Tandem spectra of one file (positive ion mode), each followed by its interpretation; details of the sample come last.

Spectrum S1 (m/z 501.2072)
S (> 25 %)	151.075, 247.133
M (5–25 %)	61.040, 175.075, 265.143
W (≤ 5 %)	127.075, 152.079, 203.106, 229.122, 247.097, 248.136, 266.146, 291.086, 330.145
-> Formula candidates: C22H33N2O11+ 0.57. If C22H33N2O11+: main product ions: 265.143 C15H21O4+, 247.133 C15H19O3+, 175.075 C11H11O2+, 151.075 C9H11O2+. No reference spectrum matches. Retention 3.5 min.

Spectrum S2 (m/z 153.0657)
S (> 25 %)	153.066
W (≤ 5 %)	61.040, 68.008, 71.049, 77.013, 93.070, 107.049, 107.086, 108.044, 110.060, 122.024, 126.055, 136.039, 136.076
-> Likely N1-Methyl-2-pyridone-5-carboxamide, Cn1cc(C(N)=O)ccc1=O (C7H8N2O2, [M+H]+). Retention 3.4 min.
Candidates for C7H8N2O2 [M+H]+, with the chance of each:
- N1-Methyl-2-pyridone-5-carboxamide, Cn1cc(C(N)=O)ccc1=O: 83%
- other: 17%
Assigned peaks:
- 153.066 = precursor
- 136.039 = C7H6NO2+ (loss of NH3)
- 126.055 = C6H8NO2+ (loss of HCN)
- 122.024 = C6H4NO2+ (loss of CH5N)
- 110.060 = C6H8NO+ (loss of HNCO)
- 108.044 = C6H6NO+ (loss of CH3NO)
- 77.013 = C4HN2+ (loss of C3H8O2)
- 71.049 = C4H7O+ (loss of C3H2N2O)

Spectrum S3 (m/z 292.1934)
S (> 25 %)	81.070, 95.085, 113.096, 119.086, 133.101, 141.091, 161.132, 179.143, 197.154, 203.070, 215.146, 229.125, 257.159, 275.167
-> Losses from the precursor: NH3 to 275.167. Formula candidates: C14H30NO3S+ 0.81. The first would be C14H29NO3S as [M+H]+. If C14H30NO3S+: main product ions: 275.167 C14H27O3S+, 229.125 C12H21O2S+, 215.146 C12H23OS+, 197.154 C12H21O2+, 179.143 C12H19O+, 161.132 C12H17+, 141.091 C8H13O2+, 133.101 C10H13+, 119.086 C9H11+, 113.096 C7H13O+, 95.085 C7H11+, 81.070 C6H9+. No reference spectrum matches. Retention 3.5 min.

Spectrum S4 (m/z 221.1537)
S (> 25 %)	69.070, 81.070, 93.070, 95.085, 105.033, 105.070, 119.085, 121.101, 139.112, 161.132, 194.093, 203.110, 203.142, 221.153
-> Losses from the precursor: H2O to 203.142, C2H4O2 to 161.132. Fragments with one fitting formula: 161.132 C12H17+, 139.112 C9H15O+, 121.101 C9H13+, 119.085 C9H11+, 105.070 C8H9+, 95.085 C7H11+, 93.070 C7H9+, 81.070 C6H9+, 69.070 C5H9+. No formula scored well. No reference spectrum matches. Retention 3.4 min.

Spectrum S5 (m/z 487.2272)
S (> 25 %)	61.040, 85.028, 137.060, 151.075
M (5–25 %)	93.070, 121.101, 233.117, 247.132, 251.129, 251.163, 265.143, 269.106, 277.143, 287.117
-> Fragments with one fitting formula: 121.101 C9H13+, 93.070 C7H9+, 85.028 C4H5O2+. No formula scored well. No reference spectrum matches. Retention 3.4 min.

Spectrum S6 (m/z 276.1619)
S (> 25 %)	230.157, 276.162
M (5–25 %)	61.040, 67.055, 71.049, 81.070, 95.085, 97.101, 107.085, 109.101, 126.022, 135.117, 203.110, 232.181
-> Losses from the precursor: CH2O2 to 230.157. Formula candidates: C13H26NO3S+ 0.89. The first would be C13H25NO3S as [M+H]+. If C13H26NO3S+: fragment formulas: 230.157 C12H24NOS+, 203.110 C10H19O2S+, 135.117 C10H15+, 126.022 C2H8NO3S+, 109.101 C8H13+, 107.085 C8H11+, 97.101 C7H13+, 95.085 C7H11+, 81.070 C6H9+, 71.049 C4H7O+, 67.055 C5H7+. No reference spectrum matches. Retention 3.4 min.

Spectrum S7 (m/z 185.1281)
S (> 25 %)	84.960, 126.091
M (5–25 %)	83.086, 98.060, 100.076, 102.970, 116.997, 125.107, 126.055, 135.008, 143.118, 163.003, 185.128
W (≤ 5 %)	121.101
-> Likely formula C9H16N2O2 ([M+H]+, ion C9H17N2O2+). Retention 3.5 min.
Candidates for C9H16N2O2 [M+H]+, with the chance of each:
- N-[3-(2-oxopyrrolidin-1-yl)propyl]acetamide, CC(=O)NCCCN1CCCC1=O: 46%
- other: 54%
Assigned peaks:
- 185.128 = precursor
- 143.118 = C7H15N2O+ (loss of C2H2O)
- 126.091 = C7H12NO+ (loss of C2H5NO)
- 126.055 = C6H8NO2+ (loss of C3H9N)
- 125.107 = C7H13N2+ (loss of C2H4O2)
- 100.076 = C5H10NO+ (loss of C4H7NO)
- 98.060 = C5H8NO+ (loss of C4H9NO)
- 83.086 = C6H11+

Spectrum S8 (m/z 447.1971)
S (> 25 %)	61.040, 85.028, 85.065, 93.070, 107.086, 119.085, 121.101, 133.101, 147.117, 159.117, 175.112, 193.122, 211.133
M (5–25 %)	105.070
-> Formula candidates: C19H31N2O10+ 0.78. If C19H31N2O10+: fragments: 211.133 C12H19O3+, 193.122 C12H17O2+, 175.112 C12H15O+, 159.117 C12H15+, 147.117 C11H15+, 133.101 C10H13+, 121.101 C9H13+, 119.085 C9H11+, 107.086 C8H11+, 105.070 C8H9+, 93.070 C7H9+, 85.065 C5H9O+, 85.028 C4H5O2+. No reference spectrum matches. Retention 3.5 min.

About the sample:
Sample origin: Homo sapiens
Mass spectrometer: Q Exactive
Study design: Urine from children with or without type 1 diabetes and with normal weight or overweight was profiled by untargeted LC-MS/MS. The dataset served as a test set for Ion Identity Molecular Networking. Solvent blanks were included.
Method: C18 RP-UHPLC, positive mode, Q Exactive
Material: urine
Study: IIN - Seed Urine Data
Tags: Urine, Diabetes, Human
Repository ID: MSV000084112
